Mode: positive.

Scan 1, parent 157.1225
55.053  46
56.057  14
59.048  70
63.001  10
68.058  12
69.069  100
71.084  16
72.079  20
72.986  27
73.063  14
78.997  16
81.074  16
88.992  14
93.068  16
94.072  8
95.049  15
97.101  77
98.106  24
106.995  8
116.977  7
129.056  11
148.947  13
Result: Ion formula C9H17O2+; adduct and structure open. Eluted at 14.3 min.

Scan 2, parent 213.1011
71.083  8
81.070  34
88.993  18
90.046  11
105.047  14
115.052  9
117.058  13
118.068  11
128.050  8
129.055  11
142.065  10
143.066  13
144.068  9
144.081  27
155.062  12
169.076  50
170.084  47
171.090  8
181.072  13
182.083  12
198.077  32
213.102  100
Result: Ion formula probably C13H13N2O+. Eluted at 14.6 min.
Fragment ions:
- 81.070 C6H9+
- 90.046 C7H6+•
- 117.058 C8H7N+•
- 128.050 C9H6N+ (loss of C4H7NO)
- 142.065 C10H8N+ (loss of C3H5NO)
- 144.068 C9H8N2+•
- 144.081 C10H10N+ (loss of C3H3NO)
- 169.076 C11H9N2+ (loss of C2H4O)
- 170.084 C11H10N2+•
- 213.102 C13H13N2O+ precursor
Structure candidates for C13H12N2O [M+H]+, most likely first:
- Harmine, COc1ccc2c(c1)[nH]c1c(C)nccc12: 0.39
- 6-Methoxyharman, COc1ccc2[nH]c3c(C)nccc3c2c1: 0.03
- not listed: 0.58

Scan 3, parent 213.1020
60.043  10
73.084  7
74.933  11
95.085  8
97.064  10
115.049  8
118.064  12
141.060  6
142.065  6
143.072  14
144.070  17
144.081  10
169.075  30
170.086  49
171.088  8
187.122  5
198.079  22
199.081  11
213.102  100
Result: Ion C13H13N2O+, likely [M+H]+ of C13H12N2O; structure open. Eluted at 14.6 min.

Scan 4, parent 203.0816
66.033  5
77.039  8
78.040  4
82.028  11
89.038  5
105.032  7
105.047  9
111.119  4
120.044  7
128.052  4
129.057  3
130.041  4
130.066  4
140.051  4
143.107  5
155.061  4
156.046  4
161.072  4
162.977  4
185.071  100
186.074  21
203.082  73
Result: Likely Vasicinone, O=c1c2ccccc2nc2n1CCC2O (C11H10N2O2, [M+H]+). This scan alone may not settle the call. Eluted at 14.2 min.
Fragment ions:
- 77.039 C6H5+ phenyl
- 82.028 C4H4NO+
- 89.038 C7H5+
- 120.044 C7H6NO+ (loss of C4H5NO)
- 155.061 C10H7N2+ (loss of CH4O2)
- 185.071 C11H9N2O+ (loss of H2O)
- 203.082 C11H11N2O2+ precursor
Structure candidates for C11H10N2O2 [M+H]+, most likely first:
- Vasicinone, O=c1c2ccccc2nc2n1CCC2O: 0.83
- not listed: 0.17

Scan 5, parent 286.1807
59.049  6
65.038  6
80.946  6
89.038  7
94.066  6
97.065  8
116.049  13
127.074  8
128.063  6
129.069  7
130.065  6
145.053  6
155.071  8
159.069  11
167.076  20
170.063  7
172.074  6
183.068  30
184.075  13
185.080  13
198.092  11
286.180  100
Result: Low-mass fragments fit 130.065 C9H8N+, 129.069 C10H9+, 116.049 C8H6N+, 97.065 C6H9O+, 94.066 C6H8N+, 89.038 C7H5+, 59.049 C3H7O+. Possible markers: 130.065 (indole methylene). Formula: undetermined. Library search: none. Eluted at 14.5 min.

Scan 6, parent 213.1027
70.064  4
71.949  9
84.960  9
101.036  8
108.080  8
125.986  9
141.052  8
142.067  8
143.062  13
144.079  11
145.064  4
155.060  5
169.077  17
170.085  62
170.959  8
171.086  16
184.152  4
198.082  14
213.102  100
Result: Ion C13H13N2O+, likely [M+H]+ of C13H12N2O; structure open. Eluted at 14.6 min.

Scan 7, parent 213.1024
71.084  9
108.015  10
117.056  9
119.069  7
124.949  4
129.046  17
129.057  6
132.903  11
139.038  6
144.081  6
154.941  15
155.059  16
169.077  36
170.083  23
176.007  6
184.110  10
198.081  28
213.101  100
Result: Ion C13H13N2O+, likely [M+H]+ of C13H12N2O; structure open. Eluted at 14.4 min.

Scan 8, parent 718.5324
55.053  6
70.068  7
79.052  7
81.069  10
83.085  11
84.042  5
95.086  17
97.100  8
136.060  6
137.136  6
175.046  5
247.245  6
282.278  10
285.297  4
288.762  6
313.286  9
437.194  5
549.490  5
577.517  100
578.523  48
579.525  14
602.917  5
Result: Precursor loses C2H8NO4P to 577.517. Low-mass fragments fit 95.086 C7H11+, 83.085 C6H11+. Formula: undetermined. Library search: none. Eluted at 14.2 min.

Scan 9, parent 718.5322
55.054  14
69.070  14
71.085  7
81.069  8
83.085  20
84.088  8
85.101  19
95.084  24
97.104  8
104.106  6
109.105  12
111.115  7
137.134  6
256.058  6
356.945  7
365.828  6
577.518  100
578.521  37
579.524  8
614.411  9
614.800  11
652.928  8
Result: Low-mass fragments fit 85.101 C6H13+, 83.085 C6H11+, 71.085 C5H11+, 69.070 C5H9+, 55.054 C4H7+. Formula: undetermined. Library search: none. Eluted at 14.5 min.

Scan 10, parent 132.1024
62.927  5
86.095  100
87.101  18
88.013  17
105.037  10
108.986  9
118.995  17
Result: Ion formula C6H14NO2+; adduct and structure open. This scan alone may not settle the call. Eluted at 14.4 min.

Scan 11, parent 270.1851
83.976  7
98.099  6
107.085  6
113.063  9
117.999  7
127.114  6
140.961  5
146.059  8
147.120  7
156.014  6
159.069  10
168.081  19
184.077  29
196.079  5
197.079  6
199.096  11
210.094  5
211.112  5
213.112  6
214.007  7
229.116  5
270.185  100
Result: Ion formula probably C18H24NO+. Eluted at 14.4 min.

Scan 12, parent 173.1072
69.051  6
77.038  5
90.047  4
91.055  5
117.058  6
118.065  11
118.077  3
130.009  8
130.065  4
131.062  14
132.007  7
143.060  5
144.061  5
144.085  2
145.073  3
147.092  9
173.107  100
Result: Ion formula C11H13N2+; adduct and structure open. Eluted at 14.3 min.
Fragment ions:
- 77.038 C6H5+ (loss of C5H8N2)
- 90.047 C7H6+•
- 91.055 C7H7+ (loss of C4H6N2)
- 117.058 C8H7N+•
- 118.065 C8H8N+ (loss of C3H5N)
- 118.077 C9H10+•
- 130.065 C9H8N+ (loss of C2H5N)
- 143.060 C9H7N2+ (loss of C2H6)
- 147.092 C9H11N2+ (loss of C2H2)
- 173.107 C11H13N2+ precursor

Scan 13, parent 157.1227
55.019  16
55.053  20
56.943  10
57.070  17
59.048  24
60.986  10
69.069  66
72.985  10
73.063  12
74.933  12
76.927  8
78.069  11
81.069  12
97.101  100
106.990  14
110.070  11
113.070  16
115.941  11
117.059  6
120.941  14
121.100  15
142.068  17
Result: Ion formula C9H17O2+; adduct and structure open. Eluted at 14.2 min.

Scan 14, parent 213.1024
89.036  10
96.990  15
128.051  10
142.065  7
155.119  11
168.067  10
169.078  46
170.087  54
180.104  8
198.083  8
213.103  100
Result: Tentatively Harmine, COc1ccc2c(c1)[nH]c1c(C)nccc12 (C13H12N2O, [M+H]+). Much of the strong signal is not assigned to this ion. Eluted at 14.6 min.

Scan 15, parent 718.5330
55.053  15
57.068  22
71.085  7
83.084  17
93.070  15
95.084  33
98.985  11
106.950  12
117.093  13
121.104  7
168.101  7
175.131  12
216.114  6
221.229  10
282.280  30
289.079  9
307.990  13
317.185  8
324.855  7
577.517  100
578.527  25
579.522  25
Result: Tentatively the lipid PE 34:1 (C39H76NO8P, [M+H]+). This scan alone may not settle the call. Eluted at 14.5 min.
Fragment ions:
- 71.085 C5H11+
- 93.070 C7H9+
- 98.985 H4O4P+
- 168.101 C9H14NO2+
- 282.280 C18H36NO+
- 577.517 C37H69O4+
- 578.527 C33H73NO4P+

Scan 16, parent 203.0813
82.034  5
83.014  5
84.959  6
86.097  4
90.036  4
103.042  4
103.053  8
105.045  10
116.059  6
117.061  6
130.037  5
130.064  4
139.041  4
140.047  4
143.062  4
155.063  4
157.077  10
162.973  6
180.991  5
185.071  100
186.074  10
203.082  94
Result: Likely Vasicinone, O=c1c2ccccc2nc2n1CCC2O (C11H10N2O2, [M+H]+). This scan alone may not settle the call. Eluted at 14.4 min.
Fragment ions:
- 105.045 C6H5N2+ (loss of C5H6O2)
- 157.077 C10H9N2+ (loss of CH2O2)
- 185.071 C11H9N2O+ (loss of H2O)
- 203.082 C11H11N2O2+ precursor
Structure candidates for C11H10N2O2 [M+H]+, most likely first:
- Vasicinone, O=c1c2ccccc2nc2n1CCC2O: 0.83
- not listed: 0.17

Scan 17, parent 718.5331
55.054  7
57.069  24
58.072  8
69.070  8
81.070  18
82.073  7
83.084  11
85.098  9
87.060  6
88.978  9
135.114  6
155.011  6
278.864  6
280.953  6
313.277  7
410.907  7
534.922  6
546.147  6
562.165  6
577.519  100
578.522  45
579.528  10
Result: Ion formula probably C39H77NO8P+. This scan alone may not settle the call. Eluted at 14.4 min.
Fragment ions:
- 55.054 C4H7+
- 69.070 C5H9+
- 81.070 C6H9+
- 155.011 C3H8O5P+
- 577.519 C37H69O4+

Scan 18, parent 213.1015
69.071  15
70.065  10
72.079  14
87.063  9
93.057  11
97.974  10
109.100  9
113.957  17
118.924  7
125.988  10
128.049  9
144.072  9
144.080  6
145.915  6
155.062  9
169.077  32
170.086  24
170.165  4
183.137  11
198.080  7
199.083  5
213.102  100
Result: Tentatively Harmine, COc1ccc2c(c1)[nH]c1c(C)nccc12 or a related isomer (C13H12N2O, [M+H]+). Eluted at 14.4 min.

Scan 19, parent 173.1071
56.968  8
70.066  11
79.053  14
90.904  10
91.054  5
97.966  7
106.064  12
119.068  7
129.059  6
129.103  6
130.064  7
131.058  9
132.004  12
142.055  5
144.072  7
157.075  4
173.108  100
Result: Ion formula probably C11H13N2+. Eluted at 14.3 min.

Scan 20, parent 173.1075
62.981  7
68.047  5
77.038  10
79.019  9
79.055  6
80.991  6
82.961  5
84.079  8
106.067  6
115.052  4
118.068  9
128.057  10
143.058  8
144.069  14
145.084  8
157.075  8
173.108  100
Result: Ion formula probably C11H13N2+. Eluted at 14.2 min.

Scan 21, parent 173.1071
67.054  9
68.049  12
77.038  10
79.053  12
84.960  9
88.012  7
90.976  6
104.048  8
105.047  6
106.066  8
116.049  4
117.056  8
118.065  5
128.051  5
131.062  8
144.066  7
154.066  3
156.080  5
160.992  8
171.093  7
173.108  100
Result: Ion formula C11H13N2+; adduct and structure open. Eluted at 14.5 min.

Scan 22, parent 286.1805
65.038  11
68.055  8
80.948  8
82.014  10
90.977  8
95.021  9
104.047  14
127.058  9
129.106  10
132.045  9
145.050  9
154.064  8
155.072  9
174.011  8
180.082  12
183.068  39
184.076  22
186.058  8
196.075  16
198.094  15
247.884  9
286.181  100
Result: Low-mass fragments fit 65.038 C5H5+. Candidate ion formulas, none certain: C18H24NO2+, score 0.38. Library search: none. Eluted at 14.5 min.

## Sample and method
Organism: Pseudomonas aeruginosa
Mass spectrometer: timsTOF Pro
Study design: Clinical Pseudomonas aeruginosa isolates were grown in LB medium under standard conditions and their cell-pellet metabolomes profiled by untargeted LC-MS. Strains were grouped by virulence (Galleria mellonella model) and biofilm phenotype to find metabolites that distinguish virulent from avirulent strains.
Sample metadata: method: reversed-phase C18 LC-MS, ESI positive, timsTOF Pro; extract: methanol; time: grown to OD600 about 2; material: bacterial cell pellet; medium: LB medium; strain: isolate MHH17767
Title: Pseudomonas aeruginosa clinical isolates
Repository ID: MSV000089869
